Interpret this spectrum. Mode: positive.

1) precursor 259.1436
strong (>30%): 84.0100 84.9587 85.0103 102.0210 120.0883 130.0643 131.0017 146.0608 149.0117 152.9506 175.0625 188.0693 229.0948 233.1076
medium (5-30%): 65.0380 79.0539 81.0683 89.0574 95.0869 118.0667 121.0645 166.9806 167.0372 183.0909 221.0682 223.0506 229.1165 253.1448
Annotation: Ion formula probably C15H19N2O2+. Some main peaks are unassigned, so the spectrum may be mixed. Eluted at 17.8 min.

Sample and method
Organism or sample type: Pseudomonas fluorescens
MS platform: maXis
Preparation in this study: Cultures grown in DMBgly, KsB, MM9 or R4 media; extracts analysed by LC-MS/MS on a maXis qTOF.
Sample metadata: strain: Pf0-1 LK194 Gac+; medium: DMBgly
Data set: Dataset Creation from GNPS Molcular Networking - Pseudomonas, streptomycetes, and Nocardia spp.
